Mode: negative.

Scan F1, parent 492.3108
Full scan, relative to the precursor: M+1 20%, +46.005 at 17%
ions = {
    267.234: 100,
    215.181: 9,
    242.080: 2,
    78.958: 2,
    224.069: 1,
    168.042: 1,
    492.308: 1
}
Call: Likely formula C24H48NO7P ([M-H]-, ion C24H47NO7P-). Class: Glycerophospholipids. Elutes at 2.7 min.
Possible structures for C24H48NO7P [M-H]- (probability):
  CCCCCCCC=CCCCCCCCC(=O)OCC(O)COP(=O)(O)OCCN(C)C (in silico) 10%
  CCCCCCC1CC1CCCCCCCC(=O)OCC(O)COP(=O)(O)OCCN(C)C (in silico) 5%
  not listed 85%
Fragment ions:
  215.181: C16H23-
  267.234: C17H31O2-
  492.308: C24H47NO7P- (precursor)

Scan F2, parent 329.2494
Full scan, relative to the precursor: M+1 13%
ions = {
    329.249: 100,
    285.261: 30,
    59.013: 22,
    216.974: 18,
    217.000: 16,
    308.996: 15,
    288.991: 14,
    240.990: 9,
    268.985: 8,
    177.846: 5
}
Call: Likely the lipid FA 22:5 (C22H34O2, [M-H]-). Elutes at 2.8 min.

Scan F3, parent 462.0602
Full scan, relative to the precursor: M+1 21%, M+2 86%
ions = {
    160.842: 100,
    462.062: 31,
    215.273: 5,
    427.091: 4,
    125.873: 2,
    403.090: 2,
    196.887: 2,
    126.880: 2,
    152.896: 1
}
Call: Reads as inorganic or metal-containing ion. Elutes at 3.8 min.

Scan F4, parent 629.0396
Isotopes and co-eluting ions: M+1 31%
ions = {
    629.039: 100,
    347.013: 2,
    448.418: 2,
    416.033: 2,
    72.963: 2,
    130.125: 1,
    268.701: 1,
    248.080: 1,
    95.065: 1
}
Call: Reads as inorganic or metal-containing ion. This scan alone may not settle the call. Elutes at 2.6 min.

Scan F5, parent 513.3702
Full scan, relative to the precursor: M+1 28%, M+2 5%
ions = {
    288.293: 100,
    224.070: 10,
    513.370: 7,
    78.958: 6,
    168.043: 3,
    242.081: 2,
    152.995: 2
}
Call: Candidate ion formulas, none certain: C23H53N4O6S-, score 0.46. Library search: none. Elutes at 3.4 min.

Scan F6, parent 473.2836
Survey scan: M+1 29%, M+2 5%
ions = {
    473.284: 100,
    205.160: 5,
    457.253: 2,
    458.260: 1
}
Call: Best ion formula, uncertain: C28H42O4P-. This scan alone may not settle the call. Elutes at 3.1 min.

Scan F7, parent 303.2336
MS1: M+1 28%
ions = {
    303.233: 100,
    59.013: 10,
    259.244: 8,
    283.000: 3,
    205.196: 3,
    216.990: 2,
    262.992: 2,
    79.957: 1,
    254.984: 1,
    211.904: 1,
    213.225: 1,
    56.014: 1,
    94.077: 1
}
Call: The ion is C20H31O2-. Elutes at 2.6 min.

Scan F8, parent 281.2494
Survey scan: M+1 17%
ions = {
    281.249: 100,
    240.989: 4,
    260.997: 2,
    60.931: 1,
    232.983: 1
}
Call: Best ion formula, uncertain: C18H33O2-. This scan alone may not settle the call. Elutes at 3.0 min.

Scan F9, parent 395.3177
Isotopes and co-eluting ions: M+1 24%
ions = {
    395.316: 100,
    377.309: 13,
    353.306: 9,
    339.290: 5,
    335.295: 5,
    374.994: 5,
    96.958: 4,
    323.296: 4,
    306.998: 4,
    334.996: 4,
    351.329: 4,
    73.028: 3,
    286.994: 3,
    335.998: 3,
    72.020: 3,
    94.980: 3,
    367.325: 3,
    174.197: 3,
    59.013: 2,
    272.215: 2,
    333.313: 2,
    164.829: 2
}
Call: The ion is C24H43O4-. Elutes at 3.0 min.

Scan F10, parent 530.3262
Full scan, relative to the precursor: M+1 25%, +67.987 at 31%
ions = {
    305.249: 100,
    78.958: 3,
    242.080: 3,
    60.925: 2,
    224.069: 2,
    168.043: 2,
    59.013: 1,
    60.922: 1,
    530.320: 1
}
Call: Likely formula C27H50NO7P ([M-H]-, ion C27H49NO7P-). Elutes at 2.8 min.
Possible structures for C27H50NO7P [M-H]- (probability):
  CCCCCCCCC=CCC=CCC=CCCCC(=O)OCC(O)COP(=O)(O)OCCN(C)C (in silico) 12%
  not listed 88%
Fragment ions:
  305.249: C20H33O2-

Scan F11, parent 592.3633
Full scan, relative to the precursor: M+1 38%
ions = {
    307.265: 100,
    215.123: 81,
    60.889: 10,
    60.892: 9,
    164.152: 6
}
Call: Likely the lipid LPC 20:2 (C28H54NO7P, [M+HCOO]-). Elutes at 3.6 min.
Fragment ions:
  307.265: C20H35O2-

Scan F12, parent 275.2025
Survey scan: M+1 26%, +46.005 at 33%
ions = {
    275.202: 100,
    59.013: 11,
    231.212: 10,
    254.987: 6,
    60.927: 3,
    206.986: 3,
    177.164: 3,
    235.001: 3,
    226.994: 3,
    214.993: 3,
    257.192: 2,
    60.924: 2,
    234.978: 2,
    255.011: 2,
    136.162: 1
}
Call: The ion is C18H27O2-. Elutes at 3.4 min.

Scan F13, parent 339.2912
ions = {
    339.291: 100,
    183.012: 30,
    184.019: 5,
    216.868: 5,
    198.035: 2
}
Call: Best ion formula, uncertain: C21H39O3-. This scan alone may not settle the call. The spectrum may be mixed. Elutes at 2.9 min.

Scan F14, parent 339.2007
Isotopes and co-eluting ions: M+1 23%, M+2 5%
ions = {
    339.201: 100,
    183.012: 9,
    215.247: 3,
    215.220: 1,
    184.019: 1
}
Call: Best ion formula, uncertain: C19H31O3S-. This scan alone may not settle the call. Elutes at 2.8 min.

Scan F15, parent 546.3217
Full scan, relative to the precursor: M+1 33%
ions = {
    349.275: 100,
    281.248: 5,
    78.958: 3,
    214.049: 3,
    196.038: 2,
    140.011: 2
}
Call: Likely formula C27H50NO8P ([M-H]-, ion C27H49NO8P-). Class: Glycerophospholipids. Elutes at 3.5 min.
Possible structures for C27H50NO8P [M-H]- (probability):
  CCCCCc1oc(CCCCCCCCCCC(=O)OCC(O)COP(=O)(O)OCCN)c(C)c1C (in silico) 9%
  CCCCCc1oc(CCCCCCCCCCC(=O)OC(CO)COP(=O)(O)OCCN)c(C)c1C (in silico) 4%
  not listed 87%
Fragment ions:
  349.275: C22H37O3- loss of C5H12NO5P

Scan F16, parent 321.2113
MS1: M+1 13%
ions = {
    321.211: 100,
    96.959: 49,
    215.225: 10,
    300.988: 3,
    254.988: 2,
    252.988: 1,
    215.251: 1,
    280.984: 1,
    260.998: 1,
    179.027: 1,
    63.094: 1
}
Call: Likely formula C16H34O4S ([M-H]-, ion C16H33O4S-). Elutes at 3.4 min.

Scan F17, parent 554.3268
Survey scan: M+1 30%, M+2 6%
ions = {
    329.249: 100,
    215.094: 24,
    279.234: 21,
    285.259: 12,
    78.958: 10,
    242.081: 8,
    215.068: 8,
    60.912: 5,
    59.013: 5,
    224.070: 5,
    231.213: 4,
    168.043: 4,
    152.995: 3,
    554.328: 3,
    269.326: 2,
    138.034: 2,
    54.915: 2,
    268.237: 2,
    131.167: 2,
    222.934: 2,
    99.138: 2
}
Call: Likely formula C29H50NO7P ([M-H]-, ion C29H49NO7P-). Class: Glycerophospholipids. Elutes at 2.6 min.
Possible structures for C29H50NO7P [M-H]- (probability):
  CCCCCC=CCC=CCC=CCC=CCC=CCCC(=O)OCC(O)COP(=O)(O)OCCN(C)C (in silico) 19%
  not listed 81%
Fragment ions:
  224.070: C7H15NO5P-
  231.213: C17H27-
  242.081: C7H17NO6P-
  279.234: C18H31O2-
  285.259: C21H33-
  329.249: C22H33O2-
  554.328: C29H49NO7P- (precursor)

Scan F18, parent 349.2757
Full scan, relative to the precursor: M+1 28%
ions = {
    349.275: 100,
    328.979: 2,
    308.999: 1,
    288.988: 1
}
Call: Best ion formula, uncertain: C22H37O3-. Elutes at 3.6 min.

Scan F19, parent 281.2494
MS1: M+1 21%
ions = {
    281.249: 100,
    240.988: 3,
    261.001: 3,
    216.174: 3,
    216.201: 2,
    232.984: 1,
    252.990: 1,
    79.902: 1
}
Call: The ion is C18H33O2-. May be an in-source fragment. Elutes at 3.7 min.

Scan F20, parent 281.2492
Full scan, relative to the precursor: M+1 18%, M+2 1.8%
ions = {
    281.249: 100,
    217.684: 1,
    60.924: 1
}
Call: Best ion formula, uncertain: C18H33O2-. This scan alone may not settle the call. Elutes at 3.2 min.

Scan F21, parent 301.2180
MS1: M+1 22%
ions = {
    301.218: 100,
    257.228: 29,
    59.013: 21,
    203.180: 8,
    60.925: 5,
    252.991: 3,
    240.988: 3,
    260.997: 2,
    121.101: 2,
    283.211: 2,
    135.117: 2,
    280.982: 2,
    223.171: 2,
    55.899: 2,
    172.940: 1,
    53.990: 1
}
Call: A weak lead: FA 20:5, C20H30O2, [M-H]-. This scan alone may not settle the call. Elutes at 3.8 min.
Fragment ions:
  203.180: C15H23- loss of C5H6O2
  223.171: C14H23O2- loss of C6H6
  257.228: C19H29- loss of CO2
  301.218: C20H29O2- (precursor)

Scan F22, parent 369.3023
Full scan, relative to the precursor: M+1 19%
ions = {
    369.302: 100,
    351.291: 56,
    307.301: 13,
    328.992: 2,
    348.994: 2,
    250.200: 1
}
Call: Tentatively Docosanedioate, O=C(O)CCCCCCCCCCCCCCCCCCCCC(=O)O or a related isomer (C22H42O4, [M-H]-). Class: Fatty Acyls. Elutes at 3.3 min.
Possible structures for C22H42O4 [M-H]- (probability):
  Docosanedioate, O=C(O)CCCCCCCCCCCCCCCCCCCCC(=O)O 67%
  9,12-dimethylicosanedioic acid, CC(CCCCCCCC(=O)O)CCC(C)CCCCCCCC(=O)O 4%
  not listed 29%
Fragment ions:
  307.301: C21H39O- loss of CH2O3
  351.291: C22H39O3- loss of H2O
  369.302: C22H41O4- (precursor)

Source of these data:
Organism or sample type: Danio rerio
Acquired on: Thermo Q Exactive HF-X Orbitrap
Material: muscle
Method: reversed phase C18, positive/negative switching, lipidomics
Time: 4 weeks
Genotype: tango2 mutant
Sample: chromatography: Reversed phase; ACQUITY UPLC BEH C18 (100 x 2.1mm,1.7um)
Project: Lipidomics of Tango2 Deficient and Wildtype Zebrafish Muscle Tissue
